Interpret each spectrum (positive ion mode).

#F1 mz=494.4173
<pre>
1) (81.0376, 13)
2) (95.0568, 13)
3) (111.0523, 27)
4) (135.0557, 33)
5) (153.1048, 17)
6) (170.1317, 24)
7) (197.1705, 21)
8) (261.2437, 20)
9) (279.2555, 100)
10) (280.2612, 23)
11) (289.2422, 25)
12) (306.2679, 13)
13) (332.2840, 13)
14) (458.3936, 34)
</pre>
Not annotated. tR 4.3 min.

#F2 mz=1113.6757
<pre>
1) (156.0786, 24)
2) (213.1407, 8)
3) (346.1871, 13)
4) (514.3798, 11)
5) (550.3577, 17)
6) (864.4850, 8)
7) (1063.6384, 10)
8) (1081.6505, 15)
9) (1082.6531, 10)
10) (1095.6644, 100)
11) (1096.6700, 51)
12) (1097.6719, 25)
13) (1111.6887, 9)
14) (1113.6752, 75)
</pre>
Neutral losses: H2O to 1095.6644, CH4O to 1081.6505. tR 4.3 min.

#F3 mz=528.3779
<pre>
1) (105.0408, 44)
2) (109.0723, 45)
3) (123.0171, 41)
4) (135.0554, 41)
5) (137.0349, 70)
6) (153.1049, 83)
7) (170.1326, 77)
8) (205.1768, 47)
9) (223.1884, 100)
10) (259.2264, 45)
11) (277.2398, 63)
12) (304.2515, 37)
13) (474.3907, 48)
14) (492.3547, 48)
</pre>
Neutral losses: 2 H2O to 492.3547. tR 4.3 min.

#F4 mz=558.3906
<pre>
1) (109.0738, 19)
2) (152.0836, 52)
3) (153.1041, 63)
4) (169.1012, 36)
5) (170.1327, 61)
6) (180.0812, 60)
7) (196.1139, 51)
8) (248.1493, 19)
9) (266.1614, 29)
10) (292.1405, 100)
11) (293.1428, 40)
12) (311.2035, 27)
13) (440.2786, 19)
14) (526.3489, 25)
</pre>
Low-mass fragments fit 169.1012 C13H13+. tR 4.4 min.

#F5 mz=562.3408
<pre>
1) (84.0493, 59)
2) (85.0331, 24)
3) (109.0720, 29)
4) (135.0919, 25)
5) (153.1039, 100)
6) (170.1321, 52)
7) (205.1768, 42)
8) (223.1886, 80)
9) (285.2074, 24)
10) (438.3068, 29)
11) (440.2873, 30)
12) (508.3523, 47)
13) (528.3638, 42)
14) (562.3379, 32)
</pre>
Low-mass fragments fit 135.0919 C8H11N2+. tR 4.5 min.

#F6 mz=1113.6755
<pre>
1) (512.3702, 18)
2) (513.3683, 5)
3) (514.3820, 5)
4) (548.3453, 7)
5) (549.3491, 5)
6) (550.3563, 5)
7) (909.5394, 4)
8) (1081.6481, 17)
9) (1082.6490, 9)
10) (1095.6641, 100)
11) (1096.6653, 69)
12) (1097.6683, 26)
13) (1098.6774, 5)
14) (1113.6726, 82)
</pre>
Neutral losses: H2O to 1095.6641, CH4O to 1081.6481. tR 4.8 min.

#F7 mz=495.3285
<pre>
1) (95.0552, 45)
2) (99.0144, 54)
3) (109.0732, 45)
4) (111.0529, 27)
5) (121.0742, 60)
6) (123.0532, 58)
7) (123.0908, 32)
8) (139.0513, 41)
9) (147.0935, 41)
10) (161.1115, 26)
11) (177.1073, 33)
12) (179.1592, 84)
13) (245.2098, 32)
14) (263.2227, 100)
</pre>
Unassigned. tR 4.8 min.

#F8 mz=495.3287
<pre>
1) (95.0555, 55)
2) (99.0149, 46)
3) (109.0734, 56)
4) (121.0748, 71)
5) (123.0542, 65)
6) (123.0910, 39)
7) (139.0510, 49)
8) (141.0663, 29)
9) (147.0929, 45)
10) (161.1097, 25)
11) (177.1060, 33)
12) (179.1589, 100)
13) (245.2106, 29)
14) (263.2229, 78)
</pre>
Low-mass fragments fit 141.0663 C6H9N2O2+, 123.0910 C7H11N2+. tR 4.9 min.

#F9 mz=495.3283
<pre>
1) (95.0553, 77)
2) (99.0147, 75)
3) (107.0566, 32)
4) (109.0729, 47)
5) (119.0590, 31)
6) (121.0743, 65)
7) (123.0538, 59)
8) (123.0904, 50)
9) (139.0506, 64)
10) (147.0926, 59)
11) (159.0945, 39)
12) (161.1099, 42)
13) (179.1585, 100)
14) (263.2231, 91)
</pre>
Low-mass fragments fit 139.0506 C6H7N2O2+. tR 4.9 min.

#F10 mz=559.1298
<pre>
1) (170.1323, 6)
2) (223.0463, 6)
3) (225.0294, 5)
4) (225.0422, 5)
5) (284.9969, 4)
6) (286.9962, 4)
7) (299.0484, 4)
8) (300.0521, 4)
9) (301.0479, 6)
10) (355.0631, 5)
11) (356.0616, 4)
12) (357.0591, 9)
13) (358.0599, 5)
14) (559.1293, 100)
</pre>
Tentative composition C26H25ClN6NaO3S+. This scan alone may not settle the call. tR 4.9 min.
Assigned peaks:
- 223.0463 = C6H9ClN6Na+
- 356.0616 = C18H15ClN3OS+
- 357.0591 = C22H13O3S+
- 559.1293 = C26H25ClN6NaO3S+ (precursor)
Ranked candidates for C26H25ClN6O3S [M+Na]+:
- N#CCCN(C1CCCC1)S(=O)(=O)c1ccc(Nc2ncc3c(n2)-c2ccc(Cl)cc2NC(=O)C3)cc1: 0.08
- [C-]#[N+]CCN(C1CCCC1)S(=O)(=O)c1ccc(Nc2ncc3c(n2)-c2ccc(Cl)cc2NC(=O)C3)cc1: 0.03
- none of these: 0.89

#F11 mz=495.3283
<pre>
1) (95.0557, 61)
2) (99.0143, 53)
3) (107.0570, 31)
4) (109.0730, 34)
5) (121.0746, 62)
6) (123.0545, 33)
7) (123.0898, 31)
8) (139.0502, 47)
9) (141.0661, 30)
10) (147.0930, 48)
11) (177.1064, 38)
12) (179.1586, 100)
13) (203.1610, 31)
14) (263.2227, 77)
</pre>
Low-mass fragments fit 141.0661 C6H9N2O2+, 139.0502 C6H7N2O2+. tR 4.9 min.

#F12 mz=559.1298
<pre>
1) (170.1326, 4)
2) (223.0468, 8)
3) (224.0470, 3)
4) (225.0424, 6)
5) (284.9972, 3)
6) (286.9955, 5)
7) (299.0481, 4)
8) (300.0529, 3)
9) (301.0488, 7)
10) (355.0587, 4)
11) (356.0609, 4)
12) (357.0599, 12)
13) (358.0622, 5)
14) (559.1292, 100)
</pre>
Tentative composition C26H25ClN6NaO3S+. This scan alone may not settle the call. tR 4.9 min.
Ranked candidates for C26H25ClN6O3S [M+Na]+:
- N#CCCN(C1CCCC1)S(=O)(=O)c1ccc(Nc2ncc3c(n2)-c2ccc(Cl)cc2NC(=O)C3)cc1: 0.08
- [C-]#[N+]CCN(C1CCCC1)S(=O)(=O)c1ccc(Nc2ncc3c(n2)-c2ccc(Cl)cc2NC(=O)C3)cc1: 0.03
- none of these: 0.89

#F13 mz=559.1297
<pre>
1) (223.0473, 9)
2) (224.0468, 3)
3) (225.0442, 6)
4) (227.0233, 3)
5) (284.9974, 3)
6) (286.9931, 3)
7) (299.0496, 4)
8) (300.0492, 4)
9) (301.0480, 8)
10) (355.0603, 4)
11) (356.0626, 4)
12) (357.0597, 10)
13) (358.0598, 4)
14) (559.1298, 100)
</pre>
Tentative composition C26H25ClN6NaO3S+. This scan alone may not settle the call. tR 4.9 min.
Assigned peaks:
- 356.0626 = C18H15ClN3OS+
- 559.1298 = C26H25ClN6NaO3S+ (precursor)
Ranked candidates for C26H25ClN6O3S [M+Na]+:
- N#CCCN(C1CCCC1)S(=O)(=O)c1ccc(Nc2ncc3c(n2)-c2ccc(Cl)cc2NC(=O)C3)cc1: 0.08
- [C-]#[N+]CCN(C1CCCC1)S(=O)(=O)c1ccc(Nc2ncc3c(n2)-c2ccc(Cl)cc2NC(=O)C3)cc1: 0.03
- none of these: 0.89

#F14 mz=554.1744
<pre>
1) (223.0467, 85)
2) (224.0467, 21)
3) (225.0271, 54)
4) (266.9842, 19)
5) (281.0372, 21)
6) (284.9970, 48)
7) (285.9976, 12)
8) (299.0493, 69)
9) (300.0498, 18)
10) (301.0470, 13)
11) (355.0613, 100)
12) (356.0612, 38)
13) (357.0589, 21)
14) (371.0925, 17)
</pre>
Tentative composition C26H29ClN7O3S+. Another ion of the same compound would help confirm this. tR 5.0 min.
Assigned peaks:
- 224.0467 = C11H11ClNO2+
- 356.0612 = C18H15ClN3OS+

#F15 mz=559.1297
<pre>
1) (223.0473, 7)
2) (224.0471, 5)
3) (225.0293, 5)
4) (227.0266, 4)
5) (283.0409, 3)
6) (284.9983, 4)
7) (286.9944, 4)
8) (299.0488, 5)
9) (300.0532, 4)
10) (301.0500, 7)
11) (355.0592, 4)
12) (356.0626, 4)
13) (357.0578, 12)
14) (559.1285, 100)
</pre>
Tentative composition C26H25ClN6NaO3S+. This scan alone may not settle the call. tR 5.0 min.
Assigned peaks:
- 286.9944 = C10H5ClN4NaO3+
- 356.0626 = C18H15ClN3OS+
- 559.1285 = C26H25ClN6NaO3S+ (precursor)
Ranked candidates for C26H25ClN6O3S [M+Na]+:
- N#CCCN(C1CCCC1)S(=O)(=O)c1ccc(Nc2ncc3c(n2)-c2ccc(Cl)cc2NC(=O)C3)cc1: 0.08
- [C-]#[N+]CCN(C1CCCC1)S(=O)(=O)c1ccc(Nc2ncc3c(n2)-c2ccc(Cl)cc2NC(=O)C3)cc1: 0.03
- none of these: 0.89

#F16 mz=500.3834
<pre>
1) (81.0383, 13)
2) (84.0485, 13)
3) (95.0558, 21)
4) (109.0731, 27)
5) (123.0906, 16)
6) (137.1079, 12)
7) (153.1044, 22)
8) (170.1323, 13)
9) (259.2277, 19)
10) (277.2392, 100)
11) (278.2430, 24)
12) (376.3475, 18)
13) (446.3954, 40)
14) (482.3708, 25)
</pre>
Neutral losses: H2O to 482.3708. Low-mass fragments fit 137.1079 C8H13N2+. tR 5.2 min.

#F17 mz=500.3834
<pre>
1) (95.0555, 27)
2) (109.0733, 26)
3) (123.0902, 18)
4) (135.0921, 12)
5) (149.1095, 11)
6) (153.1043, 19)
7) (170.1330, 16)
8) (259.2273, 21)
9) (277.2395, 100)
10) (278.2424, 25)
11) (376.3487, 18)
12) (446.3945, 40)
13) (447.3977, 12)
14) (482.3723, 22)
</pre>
Neutral losses: H2O to 482.3723. Low-mass fragments fit 135.0921 C8H11N2+. tR 5.2 min.

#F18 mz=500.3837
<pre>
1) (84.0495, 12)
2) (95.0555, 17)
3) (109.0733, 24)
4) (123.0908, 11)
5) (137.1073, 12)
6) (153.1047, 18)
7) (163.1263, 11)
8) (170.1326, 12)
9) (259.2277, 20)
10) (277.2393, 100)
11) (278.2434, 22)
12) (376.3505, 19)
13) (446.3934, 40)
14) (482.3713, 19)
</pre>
Neutral losses: H2O to 482.3713. Low-mass fragments fit 137.1073 C8H13N2+. tR 5.2 min.

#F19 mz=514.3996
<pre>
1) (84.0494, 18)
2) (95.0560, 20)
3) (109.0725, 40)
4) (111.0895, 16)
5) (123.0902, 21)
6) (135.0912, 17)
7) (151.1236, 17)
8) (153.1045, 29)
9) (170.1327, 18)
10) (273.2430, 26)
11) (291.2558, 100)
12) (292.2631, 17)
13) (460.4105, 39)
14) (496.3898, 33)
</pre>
Low-mass fragments fit 151.1236 C9H15N2+, 135.0912 C8H11N2+. tR 5.4 min.

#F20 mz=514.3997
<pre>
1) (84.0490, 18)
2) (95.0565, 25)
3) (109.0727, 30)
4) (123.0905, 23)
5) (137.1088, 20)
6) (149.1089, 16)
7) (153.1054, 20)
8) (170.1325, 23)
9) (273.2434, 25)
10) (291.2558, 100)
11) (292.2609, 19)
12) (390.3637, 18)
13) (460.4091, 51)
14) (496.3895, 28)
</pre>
Neutral losses: H2O to 496.3895. tR 5.4 min.

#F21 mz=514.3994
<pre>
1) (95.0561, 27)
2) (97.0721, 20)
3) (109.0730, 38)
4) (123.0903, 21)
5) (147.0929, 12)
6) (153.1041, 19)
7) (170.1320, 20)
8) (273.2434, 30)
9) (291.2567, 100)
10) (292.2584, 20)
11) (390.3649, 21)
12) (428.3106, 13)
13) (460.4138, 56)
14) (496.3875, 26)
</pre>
Neutral losses: H2O to 496.3875. tR 5.5 min.

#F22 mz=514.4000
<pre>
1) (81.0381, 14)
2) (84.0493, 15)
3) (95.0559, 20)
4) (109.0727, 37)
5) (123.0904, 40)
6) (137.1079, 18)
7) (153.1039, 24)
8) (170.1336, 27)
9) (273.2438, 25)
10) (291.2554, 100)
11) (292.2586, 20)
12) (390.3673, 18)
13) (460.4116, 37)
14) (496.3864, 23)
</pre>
Low-mass fragments fit 137.1079 C8H13N2+. tR 5.5 min.

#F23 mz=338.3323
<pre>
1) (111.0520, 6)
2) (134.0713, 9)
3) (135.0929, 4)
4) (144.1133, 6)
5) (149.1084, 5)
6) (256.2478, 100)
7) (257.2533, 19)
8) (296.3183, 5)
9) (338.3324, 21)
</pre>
Low-mass fragments fit 134.0713 C7H8N3+. tR 5.7 min.

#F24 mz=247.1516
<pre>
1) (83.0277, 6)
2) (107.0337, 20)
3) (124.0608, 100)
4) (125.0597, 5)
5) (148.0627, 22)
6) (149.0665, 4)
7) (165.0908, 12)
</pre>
No confident match or formula. tR 5.8 min.

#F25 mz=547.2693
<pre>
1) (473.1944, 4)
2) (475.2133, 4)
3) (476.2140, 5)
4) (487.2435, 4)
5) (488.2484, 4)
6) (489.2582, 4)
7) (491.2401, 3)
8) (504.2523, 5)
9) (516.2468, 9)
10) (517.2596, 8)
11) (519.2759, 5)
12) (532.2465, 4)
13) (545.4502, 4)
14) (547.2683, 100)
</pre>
Tentative composition C31H40NaO7+. This scan alone may not settle the call. tR 5.8 min.

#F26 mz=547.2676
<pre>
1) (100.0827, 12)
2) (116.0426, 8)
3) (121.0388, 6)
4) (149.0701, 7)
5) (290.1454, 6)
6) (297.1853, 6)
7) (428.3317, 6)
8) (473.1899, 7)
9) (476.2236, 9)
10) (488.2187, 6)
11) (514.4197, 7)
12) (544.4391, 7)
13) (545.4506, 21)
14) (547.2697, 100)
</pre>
Tentative composition C31H40NaO7+. This scan alone may not settle the call. tR 5.8 min.

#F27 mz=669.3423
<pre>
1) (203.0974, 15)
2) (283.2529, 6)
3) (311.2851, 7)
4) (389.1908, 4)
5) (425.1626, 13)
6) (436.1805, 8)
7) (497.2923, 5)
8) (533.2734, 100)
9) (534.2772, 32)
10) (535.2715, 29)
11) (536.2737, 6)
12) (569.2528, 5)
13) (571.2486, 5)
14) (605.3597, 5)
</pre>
Formula candidates: C33H53N2O10S+ 0.10. tR 6.1 min.

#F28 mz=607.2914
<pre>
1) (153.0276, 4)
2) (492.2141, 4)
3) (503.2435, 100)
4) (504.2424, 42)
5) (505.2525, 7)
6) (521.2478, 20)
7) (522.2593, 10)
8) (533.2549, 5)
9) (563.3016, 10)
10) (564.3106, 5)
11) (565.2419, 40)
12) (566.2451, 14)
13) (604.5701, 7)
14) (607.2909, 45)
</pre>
Neutral losses: C3H6 to 565.2419, CO2 to 563.3016. tR 6.3 min.

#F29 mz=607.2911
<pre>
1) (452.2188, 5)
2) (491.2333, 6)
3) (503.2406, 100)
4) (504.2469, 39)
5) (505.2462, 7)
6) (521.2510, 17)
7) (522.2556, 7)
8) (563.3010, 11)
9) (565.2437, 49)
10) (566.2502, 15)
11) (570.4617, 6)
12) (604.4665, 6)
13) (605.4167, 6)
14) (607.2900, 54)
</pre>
Neutral losses: C3H6 to 565.2437, CO2 to 563.3010. tR 6.4 min.

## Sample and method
Source: Moorena bouillonii
MS platform: impact HD
Study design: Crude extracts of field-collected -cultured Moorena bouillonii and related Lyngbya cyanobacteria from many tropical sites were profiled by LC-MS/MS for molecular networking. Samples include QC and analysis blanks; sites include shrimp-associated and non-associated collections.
Run details: setting: Guam; latitude and longitude as deposited: 13.44 N, 144.64 E; extract: dichloromethane-methanol (2:1); shrimp association: nonshrimp; material: cyanobacterial biomass
Project: Moorena bouillonii extracts
